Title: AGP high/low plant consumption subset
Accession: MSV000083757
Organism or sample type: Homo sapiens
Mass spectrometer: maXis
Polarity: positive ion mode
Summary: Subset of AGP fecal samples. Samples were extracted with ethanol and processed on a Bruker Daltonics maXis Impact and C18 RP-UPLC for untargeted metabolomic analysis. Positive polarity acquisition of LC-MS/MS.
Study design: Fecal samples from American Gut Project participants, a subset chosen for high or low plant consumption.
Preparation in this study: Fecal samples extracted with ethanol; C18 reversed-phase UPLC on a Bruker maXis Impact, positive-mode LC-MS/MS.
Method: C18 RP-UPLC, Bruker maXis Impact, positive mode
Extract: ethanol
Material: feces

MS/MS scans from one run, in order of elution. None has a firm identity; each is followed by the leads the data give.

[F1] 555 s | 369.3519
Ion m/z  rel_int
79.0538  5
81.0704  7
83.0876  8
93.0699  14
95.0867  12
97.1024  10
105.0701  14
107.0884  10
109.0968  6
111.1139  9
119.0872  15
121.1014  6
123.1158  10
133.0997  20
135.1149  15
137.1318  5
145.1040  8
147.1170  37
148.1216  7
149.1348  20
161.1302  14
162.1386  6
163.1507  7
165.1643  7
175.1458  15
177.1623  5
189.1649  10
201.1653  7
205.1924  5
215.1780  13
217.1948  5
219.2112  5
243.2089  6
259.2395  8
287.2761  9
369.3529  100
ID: Composition C27H45+; not identified further. A better scan would help confirm this.

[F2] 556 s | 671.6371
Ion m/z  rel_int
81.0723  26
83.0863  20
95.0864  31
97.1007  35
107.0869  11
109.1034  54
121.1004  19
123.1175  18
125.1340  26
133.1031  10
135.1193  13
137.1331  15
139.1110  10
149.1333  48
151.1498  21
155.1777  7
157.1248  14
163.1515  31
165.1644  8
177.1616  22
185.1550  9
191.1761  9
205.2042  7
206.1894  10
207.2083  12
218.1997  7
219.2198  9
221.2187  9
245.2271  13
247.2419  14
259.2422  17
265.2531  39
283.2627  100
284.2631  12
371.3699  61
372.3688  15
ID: Best ion formula, uncertain: C45H83O3+. Confidence 0.59.
Structure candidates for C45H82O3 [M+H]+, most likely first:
- CCCCCCC(O)CCCCCCCCCCC(=O)OC1CCC2(C)C(CCC3C2CCC2(C)C(C(C)CCCC(C)C)CCC32)C1, p=19%
- CCCCCCC(O)CCCCCCCCCCC(=O)OCC(C)CCCC(C)C1CCC2C3CCC4CCCCC4(C)C3CCC12C (in silico), p=4%
- not listed, p=77%
Peak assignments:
- m/z 83.0863 C6H11+
- m/z 95.0864 C7H11+
- m/z 97.1007 C7H13+
- m/z 121.1004 C9H13+
- m/z 123.1175 C9H15+
- m/z 137.1331 C10H17+
- m/z 139.1110 C9H15O+
- m/z 149.1333 C11H17+
- m/z 165.1644 C12H21+
- m/z 185.1550 C11H21O2+
- m/z 245.2271 C18H29+
- m/z 247.2419 C18H31+
- m/z 259.2422 C19H31+
- m/z 265.2531 C18H33O+
- m/z 283.2627 C18H35O2+

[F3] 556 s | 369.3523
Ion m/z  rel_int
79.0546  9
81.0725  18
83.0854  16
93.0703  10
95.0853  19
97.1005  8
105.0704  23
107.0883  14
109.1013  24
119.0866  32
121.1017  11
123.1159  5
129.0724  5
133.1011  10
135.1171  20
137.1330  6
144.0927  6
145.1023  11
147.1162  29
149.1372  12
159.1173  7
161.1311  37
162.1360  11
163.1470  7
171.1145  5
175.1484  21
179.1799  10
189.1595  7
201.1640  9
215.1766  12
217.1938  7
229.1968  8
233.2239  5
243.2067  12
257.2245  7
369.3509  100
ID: Composition C27H45+; not identified further. Class: Steroids and steroid derivatives. Confidence 0.99.
Peak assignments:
- m/z 79.0546 C6H7+
- m/z 83.0854 C6H11+
- m/z 93.0703 C7H9+
- m/z 95.0853 C7H11+
- m/z 97.1005 C7H13+
- m/z 105.0704 C8H9+
- m/z 109.1013 C8H13+
- m/z 119.0866 C9H11+
- m/z 121.1017 C9H13+
- m/z 133.1011 C10H13+
- m/z 135.1171 C10H15+
- m/z 137.1330 C10H17+
- m/z 144.0927 C11H12+•
- m/z 145.1023 C11H13+
- m/z 147.1162 C11H15+
- m/z 159.1173 C12H15+
- m/z 175.1484 C13H19+
- m/z 179.1799 C13H23+
- m/z 201.1640 C15H21+
- m/z 369.3509 C27H45+ (precursor)

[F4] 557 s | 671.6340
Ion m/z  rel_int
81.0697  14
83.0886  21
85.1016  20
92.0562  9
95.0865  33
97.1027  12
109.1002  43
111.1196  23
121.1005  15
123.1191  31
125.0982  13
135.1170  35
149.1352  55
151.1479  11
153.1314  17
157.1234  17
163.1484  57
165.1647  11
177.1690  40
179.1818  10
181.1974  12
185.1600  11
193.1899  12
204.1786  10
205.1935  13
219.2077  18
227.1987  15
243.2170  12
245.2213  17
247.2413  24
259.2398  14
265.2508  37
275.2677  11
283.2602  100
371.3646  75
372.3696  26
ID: Small ions: 165.1647 C12H21+, 163.1484 C12H19+, 151.1479 C11H19+, 135.1170 C10H15+, 85.1016 C6H13+, 81.0697 C6H9+.

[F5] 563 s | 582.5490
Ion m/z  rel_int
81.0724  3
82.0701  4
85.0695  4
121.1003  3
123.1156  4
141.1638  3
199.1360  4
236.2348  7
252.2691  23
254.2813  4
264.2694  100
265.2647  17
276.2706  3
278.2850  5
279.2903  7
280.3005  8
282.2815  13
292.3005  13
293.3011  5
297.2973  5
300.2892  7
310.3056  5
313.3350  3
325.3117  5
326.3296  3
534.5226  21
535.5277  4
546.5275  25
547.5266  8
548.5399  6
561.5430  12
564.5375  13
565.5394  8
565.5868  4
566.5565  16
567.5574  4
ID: C36H72NO4+; most likely C36H71NO4 as [M+H]+. No structure assigned. A better scan would help confirm this. Confidence 0.73.
Peak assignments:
- m/z 252.2691 C17H34N+
- m/z 264.2694 C18H34N+
- m/z 278.2850 C19H36N+
- m/z 280.3005 C19H38N+
- m/z 292.3005 C20H38N+
- m/z 300.2892 C18H38NO2+
- m/z 325.3117 C21H41O2+
- m/z 546.5275 C36H68NO2+ (2 H2O lost)
- m/z 564.5375 C36H70NO3+ (H2O lost)

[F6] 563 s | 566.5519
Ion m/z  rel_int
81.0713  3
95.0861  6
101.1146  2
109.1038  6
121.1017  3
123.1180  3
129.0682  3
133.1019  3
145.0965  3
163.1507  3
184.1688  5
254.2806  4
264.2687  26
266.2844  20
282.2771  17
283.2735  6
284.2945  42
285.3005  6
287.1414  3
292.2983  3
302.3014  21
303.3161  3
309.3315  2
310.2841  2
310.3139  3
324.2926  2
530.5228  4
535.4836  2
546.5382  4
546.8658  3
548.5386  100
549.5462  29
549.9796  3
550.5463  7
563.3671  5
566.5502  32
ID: Composition C36H72NO3+; not identified further. A better scan would help confirm this.

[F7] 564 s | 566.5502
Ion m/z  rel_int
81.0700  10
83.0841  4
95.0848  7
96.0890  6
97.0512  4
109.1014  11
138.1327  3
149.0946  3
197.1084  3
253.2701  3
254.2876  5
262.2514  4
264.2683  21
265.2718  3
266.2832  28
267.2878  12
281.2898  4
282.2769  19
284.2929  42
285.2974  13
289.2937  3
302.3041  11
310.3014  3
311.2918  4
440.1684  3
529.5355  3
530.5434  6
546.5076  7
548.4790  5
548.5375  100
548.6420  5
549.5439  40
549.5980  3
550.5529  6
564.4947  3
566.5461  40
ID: Composition C36H72NO3+; not identified further. A better scan would help confirm this.

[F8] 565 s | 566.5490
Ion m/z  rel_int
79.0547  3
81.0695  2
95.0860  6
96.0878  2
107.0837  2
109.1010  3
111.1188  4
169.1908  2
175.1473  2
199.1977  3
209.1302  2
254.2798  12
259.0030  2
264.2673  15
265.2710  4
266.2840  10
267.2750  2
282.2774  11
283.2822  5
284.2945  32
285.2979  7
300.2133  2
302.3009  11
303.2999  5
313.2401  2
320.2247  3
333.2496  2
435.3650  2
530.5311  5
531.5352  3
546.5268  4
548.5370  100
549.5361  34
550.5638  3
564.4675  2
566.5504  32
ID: Best ion formula, uncertain: C36H72NO3+. A better scan would help confirm this.
